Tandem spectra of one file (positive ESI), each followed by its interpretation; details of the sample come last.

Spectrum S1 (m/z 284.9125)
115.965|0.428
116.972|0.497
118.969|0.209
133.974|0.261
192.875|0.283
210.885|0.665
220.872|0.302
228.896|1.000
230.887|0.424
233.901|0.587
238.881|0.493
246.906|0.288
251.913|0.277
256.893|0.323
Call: Likely inorganic or metal-containing ion. Retention time: 11.3 min.

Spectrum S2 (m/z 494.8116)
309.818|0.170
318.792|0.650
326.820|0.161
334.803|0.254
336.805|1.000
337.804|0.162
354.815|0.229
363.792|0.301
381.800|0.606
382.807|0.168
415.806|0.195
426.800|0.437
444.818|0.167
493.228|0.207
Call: Likely inorganic or metal-containing ion. Retention time: 12.1 min.

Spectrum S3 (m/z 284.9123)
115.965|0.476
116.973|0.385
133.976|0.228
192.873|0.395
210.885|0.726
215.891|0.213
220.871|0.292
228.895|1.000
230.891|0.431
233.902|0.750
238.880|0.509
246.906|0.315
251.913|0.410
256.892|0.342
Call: Likely inorganic or metal-containing ion. Retention time: 10.5 min.

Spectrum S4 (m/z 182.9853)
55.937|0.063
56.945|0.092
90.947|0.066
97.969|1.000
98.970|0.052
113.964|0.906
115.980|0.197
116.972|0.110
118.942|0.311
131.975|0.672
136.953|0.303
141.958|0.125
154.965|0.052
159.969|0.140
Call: Likely inorganic or metal-containing ion. Retention time: 12.4 min.

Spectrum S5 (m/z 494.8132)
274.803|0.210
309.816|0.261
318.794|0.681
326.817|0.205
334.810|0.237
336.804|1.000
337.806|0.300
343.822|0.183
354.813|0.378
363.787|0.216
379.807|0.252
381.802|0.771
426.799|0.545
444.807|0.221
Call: Likely inorganic or metal-containing ion. Retention time: 12.0 min.

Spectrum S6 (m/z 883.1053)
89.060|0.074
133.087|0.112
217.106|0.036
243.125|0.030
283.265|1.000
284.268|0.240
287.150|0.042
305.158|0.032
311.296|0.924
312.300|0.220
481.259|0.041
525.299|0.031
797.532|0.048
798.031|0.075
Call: By mass alone: 89.060 C4H9O2+. Retention time: 11.7 min.

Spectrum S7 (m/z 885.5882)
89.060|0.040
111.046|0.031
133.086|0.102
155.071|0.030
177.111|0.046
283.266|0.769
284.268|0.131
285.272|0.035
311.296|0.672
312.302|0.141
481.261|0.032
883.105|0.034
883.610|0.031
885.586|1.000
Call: By mass alone: 89.060 C4H9O2+. Retention time: 11.5 min.

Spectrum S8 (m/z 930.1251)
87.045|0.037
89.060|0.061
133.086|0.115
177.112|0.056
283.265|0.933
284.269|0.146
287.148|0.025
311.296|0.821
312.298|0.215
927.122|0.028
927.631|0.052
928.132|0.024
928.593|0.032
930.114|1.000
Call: By mass alone: 89.060 C4H9O2+. Retention time: 11.5 min.

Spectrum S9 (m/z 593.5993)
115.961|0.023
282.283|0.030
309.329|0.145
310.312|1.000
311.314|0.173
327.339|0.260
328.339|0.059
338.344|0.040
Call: Best ion formula, uncertain: C38H77N2O2+. This spectrum alone may not be enough to confirm it. Retention time: 11.4 min.
Annotated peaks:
310.312 = C20H40NO+
Possible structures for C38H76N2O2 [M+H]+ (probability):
CCCCCCCCCCCCCCCCCC(=O)NCCNC(=O)CCCCCCCCCCCCCCCCC 52%
N-(2-aminoethyl)-N-octadecanoyloctadecanamide, CCCCCCCCCCCCCCCCCC(=O)N(CCN)C(=O)CCCCCCCCCCCCCCCCC 3%
none of these 45%

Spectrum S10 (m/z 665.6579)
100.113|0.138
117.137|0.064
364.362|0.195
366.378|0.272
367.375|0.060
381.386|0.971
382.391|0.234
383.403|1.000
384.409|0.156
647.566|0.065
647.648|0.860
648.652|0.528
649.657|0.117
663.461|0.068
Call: Likely formula C42H84N2O3 ([M+H]+, ion C42H85N2O3+). Likely class: Fatty Acyls. Retention time: 10.7 min.
Annotated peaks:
381.386 = C24H49N2O+
647.648 = C42H83N2O2+
Possible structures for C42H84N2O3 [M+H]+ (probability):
CCCCCCCCCCCCCCCCCC(=O)NCCCCCCNC(=O)CCCCCCCCCCC(O)CCCCCC (in silico) 19%
none of these 81%

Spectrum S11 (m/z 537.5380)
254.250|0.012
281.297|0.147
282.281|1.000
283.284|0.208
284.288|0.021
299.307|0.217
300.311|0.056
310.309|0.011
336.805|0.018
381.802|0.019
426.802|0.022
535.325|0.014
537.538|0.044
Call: Ion formula C34H69N2O2+; adduct and structure open. This scan alone may not settle the call. Retention time: 11.3 min.

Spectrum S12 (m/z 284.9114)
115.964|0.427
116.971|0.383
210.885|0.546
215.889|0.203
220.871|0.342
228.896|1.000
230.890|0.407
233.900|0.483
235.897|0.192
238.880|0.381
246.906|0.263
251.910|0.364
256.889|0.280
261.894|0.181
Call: Likely inorganic or metal-containing ion. Retention time: 11.8 min.

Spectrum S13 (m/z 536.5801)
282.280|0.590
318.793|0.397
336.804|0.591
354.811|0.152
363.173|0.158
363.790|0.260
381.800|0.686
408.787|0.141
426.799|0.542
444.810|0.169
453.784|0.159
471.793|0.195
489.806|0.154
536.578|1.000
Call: Likely inorganic or metal-containing ion. Retention time: 12.0 min.

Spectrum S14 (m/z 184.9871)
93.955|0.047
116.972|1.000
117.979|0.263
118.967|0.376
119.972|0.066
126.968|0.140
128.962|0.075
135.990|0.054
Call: Likely inorganic or metal-containing ion. Retention time: 11.4 min.

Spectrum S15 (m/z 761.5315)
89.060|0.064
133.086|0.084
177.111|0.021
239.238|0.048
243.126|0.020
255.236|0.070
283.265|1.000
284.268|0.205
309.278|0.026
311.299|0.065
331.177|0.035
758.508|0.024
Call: By mass alone: 89.060 C4H9O2+. Retention time: 11.1 min.

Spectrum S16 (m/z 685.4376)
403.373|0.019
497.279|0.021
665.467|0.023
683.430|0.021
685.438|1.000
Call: Ion formula C42H63NaO4P+; adduct and structure open. This ion alone may not settle the call. Retention time: 11.3 min.

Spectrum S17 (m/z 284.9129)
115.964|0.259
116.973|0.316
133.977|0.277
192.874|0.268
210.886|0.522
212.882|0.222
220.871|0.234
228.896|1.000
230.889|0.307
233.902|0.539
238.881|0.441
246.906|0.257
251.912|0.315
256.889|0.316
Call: Likely inorganic or metal-containing ion. Retention time: 11.0 min.

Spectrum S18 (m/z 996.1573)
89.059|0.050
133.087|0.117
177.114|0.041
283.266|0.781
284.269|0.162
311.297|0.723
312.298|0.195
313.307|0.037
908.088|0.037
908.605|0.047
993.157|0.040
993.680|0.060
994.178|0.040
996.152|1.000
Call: By mass alone: 89.059 C4H9O2+. Retention time: 11.5 min.

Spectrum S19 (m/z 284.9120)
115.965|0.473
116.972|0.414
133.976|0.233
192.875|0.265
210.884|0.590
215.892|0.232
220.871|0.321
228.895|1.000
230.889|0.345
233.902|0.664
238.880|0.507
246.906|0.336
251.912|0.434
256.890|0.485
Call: Likely inorganic or metal-containing ion. Retention time: 11.3 min.

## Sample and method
Species: Leptospira
Instrument: maXis
Method: C18 LC-MS/MS positive mode, maXis
Strain: Paris
Medium: medium with vitamin B12
Project: Leptospira-media-test
